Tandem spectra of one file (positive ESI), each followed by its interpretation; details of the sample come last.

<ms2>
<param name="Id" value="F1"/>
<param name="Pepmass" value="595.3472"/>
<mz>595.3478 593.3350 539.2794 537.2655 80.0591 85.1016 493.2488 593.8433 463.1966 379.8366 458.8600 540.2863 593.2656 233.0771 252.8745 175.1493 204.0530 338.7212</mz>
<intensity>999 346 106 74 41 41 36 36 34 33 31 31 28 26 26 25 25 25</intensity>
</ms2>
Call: Ion formula probably C30H52NaO10+. Another ion of the same compound would help confirm this. Retention time: 7.9 min.

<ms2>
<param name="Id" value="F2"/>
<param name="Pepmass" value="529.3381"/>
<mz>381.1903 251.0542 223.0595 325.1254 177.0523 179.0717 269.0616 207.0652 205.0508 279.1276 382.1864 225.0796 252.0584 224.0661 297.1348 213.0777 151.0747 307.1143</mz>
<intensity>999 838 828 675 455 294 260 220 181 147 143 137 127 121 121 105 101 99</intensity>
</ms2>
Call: Ion formula probably C28H49O9+. This scan alone may not settle the call. Retention time: 7.5 min.

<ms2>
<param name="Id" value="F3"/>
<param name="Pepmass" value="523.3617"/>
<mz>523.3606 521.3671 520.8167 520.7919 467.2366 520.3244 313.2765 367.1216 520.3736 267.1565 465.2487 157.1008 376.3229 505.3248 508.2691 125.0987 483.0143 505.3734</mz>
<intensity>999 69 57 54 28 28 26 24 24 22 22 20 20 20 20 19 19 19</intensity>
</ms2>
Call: Ion formula probably C30H51O7+. This scan alone may not settle the call. Retention time: 7.7 min.

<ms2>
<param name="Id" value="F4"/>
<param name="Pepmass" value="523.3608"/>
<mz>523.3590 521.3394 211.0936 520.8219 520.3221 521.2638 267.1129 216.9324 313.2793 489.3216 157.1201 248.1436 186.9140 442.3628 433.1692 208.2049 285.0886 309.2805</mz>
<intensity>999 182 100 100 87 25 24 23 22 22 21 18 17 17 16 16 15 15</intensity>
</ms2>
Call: Ion formula probably C30H51O7+. This scan alone may not settle the call. Retention time: 7.7 min.

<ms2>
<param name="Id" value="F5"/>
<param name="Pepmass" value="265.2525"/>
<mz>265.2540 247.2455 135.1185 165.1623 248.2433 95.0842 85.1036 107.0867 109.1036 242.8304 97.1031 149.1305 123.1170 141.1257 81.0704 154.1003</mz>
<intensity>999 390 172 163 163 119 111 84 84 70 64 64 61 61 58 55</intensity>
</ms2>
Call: Ion formula C18H33O+; adduct and structure open. This scan alone may not settle the call. Retention time: 7.7 min.

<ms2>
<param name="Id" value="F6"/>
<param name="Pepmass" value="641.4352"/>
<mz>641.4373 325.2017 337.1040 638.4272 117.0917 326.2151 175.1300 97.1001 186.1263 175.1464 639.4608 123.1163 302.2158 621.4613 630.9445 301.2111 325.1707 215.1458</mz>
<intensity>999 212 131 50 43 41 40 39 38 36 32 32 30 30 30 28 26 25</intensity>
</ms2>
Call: Fragments with one fitting formula: 123.1163 C9H15+, 117.0917 C6H13O2+, 97.1001 C7H13+. Retention time: 7.6 min.

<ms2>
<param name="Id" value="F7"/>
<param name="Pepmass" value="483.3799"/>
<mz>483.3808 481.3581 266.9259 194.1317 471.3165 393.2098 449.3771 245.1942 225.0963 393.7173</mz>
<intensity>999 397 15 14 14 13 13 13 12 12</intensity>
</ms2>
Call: Ion formula probably C30H52NaO3+. This scan alone may not settle the call. Retention time: 7.7 min.

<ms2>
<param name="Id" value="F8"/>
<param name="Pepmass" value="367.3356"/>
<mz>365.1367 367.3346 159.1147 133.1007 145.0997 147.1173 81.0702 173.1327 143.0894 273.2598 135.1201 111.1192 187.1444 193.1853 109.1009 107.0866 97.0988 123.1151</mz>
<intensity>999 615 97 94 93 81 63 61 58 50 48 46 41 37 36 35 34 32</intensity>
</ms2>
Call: Ion formula C27H43+; adduct and structure open. This scan alone may not settle the call. Some main peaks are unassigned, so the spectrum may be mixed. Retention time: 7.9 min.

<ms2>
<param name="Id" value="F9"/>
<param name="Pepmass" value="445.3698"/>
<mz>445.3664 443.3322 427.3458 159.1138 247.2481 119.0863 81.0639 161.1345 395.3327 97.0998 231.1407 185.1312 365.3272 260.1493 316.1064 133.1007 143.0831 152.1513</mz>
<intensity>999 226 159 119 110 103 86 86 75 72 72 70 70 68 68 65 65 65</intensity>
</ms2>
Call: Ion formula probably C29H49O3+. This scan alone may not settle the call. Retention time: 7.9 min.

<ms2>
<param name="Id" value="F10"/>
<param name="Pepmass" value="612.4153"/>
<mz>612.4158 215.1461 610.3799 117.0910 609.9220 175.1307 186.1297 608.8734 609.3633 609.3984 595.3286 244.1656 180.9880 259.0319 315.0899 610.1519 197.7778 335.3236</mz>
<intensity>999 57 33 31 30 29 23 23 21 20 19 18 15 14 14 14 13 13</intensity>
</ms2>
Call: Fragments with one fitting formula: 117.0910 C6H13O2+. Retention time: 7.4 min.

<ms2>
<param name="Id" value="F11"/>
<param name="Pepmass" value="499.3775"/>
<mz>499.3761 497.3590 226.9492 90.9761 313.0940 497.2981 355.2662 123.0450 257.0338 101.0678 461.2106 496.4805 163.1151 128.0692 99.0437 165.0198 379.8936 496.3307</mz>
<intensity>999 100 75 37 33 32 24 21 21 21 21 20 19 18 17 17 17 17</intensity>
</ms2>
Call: Ion formula probably C30H52NaO4+. This scan alone may not settle the call. Retention time: 7.8 min.

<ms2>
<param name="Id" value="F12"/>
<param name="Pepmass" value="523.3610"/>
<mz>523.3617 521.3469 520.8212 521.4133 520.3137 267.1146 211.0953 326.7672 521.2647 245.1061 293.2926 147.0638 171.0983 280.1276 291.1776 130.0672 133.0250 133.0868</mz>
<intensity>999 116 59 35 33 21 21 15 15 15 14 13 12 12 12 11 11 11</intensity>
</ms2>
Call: Ion formula probably C30H51O7+. This scan alone may not settle the call. Retention time: 7.7 min.

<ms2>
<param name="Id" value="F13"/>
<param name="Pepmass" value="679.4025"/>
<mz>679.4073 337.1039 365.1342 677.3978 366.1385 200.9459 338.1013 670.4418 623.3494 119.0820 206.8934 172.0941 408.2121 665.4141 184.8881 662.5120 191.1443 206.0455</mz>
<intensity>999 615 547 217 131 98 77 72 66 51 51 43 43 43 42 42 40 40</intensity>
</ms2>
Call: Ion formula probably C37H59O11+. This scan alone may not settle the call. Retention time: 7.9 min.

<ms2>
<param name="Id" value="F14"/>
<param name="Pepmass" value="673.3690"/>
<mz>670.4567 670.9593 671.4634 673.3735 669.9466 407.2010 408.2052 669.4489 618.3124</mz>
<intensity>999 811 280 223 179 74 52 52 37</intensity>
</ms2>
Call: Ion formula probably C39H54NaO8+. Another ion of the same compound would help confirm this. Some main peaks are unassigned, so the spectrum may be mixed. Retention time: 7.9 min.

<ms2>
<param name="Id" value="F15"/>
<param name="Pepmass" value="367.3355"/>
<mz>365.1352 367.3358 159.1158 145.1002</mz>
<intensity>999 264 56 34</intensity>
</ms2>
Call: Ion formula C27H43+; adduct and structure open. This scan alone may not settle the call. Some main peaks are unassigned, so the spectrum may be mixed. Retention time: 7.9 min.

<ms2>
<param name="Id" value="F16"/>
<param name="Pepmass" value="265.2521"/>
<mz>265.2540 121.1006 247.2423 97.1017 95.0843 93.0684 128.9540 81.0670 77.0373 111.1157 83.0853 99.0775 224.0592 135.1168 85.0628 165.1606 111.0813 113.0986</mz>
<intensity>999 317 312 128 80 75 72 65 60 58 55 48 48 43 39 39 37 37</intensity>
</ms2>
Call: Ion formula C18H33O+; adduct and structure open. Estimated probability 1.00. Retention time: 7.6 min.
Assigned peaks: 265.2540 = C18H33O+ precursor; 247.2423 = C18H31+ loss of H2O; 135.1168 = C10H15+ loss of C8H18O; 121.1006 = C9H13+ loss of C9H20O; 111.1157 = C8H15+ loss of C10H18O; 97.1017 = C7H13+ loss of C11H20O; 83.0853 = C6H11+ loss of C12H22O

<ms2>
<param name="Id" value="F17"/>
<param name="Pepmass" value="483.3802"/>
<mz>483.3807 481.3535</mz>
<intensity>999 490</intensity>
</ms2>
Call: Ion formula probably C30H52NaO3+. This scan alone may not settle the call. Retention time: 7.7 min.

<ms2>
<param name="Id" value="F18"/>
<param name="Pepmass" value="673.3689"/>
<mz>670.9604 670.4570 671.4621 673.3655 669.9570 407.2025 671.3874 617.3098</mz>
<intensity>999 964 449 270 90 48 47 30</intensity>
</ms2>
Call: Ion formula probably C39H54NaO8+. Another ion of the same compound would help confirm this. Some main peaks are unassigned, so the spectrum may be mixed. Retention time: 7.9 min.

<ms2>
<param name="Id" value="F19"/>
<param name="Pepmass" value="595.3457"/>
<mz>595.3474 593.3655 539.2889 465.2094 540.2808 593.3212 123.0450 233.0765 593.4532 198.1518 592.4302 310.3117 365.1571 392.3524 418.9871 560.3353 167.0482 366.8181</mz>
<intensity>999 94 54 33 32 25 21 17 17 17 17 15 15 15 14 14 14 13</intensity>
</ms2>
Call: Ion formula probably C30H52NaO10+. Another ion of the same compound would help confirm this. Retention time: 7.8 min.

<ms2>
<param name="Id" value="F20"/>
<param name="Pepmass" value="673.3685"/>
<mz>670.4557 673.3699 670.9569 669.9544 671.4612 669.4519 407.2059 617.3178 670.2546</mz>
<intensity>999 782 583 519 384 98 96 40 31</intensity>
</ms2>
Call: Ion formula probably C39H54NaO8+. Another ion of the same compound would help confirm this. Some main peaks are unassigned, so the spectrum may be mixed. Retention time: 7.9 min.

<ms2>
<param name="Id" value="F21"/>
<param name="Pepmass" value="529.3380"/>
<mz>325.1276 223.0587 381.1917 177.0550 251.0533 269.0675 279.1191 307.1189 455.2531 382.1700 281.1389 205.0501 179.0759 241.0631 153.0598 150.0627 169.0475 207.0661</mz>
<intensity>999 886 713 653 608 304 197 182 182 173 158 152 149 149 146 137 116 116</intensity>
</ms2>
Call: Ion formula probably C28H49O9+. This scan alone may not settle the call. Retention time: 7.5 min.

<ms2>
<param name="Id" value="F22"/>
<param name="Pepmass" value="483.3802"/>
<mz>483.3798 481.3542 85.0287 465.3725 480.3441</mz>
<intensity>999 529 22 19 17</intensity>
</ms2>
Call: Ion formula probably C30H52NaO3+. This scan alone may not settle the call. Retention time: 7.7 min.

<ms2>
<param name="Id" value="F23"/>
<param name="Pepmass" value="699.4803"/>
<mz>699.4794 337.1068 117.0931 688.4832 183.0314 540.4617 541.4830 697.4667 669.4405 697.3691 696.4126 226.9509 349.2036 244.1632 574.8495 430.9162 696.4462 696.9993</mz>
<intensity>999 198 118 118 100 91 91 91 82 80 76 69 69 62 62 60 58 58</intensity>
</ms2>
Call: Ion formula probably C40H68NaO8+. Another ion of the same compound would help confirm this. Retention time: 7.9 min.

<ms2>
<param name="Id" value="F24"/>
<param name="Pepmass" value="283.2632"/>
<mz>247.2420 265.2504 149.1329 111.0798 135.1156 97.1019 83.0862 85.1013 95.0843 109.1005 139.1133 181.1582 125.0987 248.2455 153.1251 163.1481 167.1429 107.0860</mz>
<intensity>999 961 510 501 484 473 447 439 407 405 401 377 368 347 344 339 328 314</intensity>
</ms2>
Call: C18H35O2+; most likely C18H34O2 as [M+H]+. No structure assigned. Likely class: Fatty Acyls. Estimated probability 0.84. Retention time: 7.6 min.
Assigned peaks: 247.2420 = C18H31+ loss of 2 H2O; 181.1582 = C12H21O+ loss of C6H14O; 167.1429 = C11H19O+ loss of C7H16O; 149.1329 = C11H17+ loss of C7H18O2; 111.0798 = C7H11O+ loss of C11H24O; 109.1005 = C8H13+ loss of C10H22O2; 107.0860 = C8H11+ loss of C10H24O2; 97.1019 = C7H13+ loss of C11H22O2; 85.1013 = C6H13+ loss of C12H22O2; 83.0862 = C6H11+

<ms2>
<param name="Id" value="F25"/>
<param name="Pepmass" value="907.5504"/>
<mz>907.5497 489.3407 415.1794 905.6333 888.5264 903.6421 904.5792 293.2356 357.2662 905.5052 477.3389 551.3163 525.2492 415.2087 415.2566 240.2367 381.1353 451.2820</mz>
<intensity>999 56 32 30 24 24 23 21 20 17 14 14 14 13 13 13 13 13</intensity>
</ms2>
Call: No annotation. Retention time: 7.7 min.

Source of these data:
Sample origin: Homo sapiens
Mass spectrometer: maXis
This injection: material: feces
Dataset: Danone fermentation study
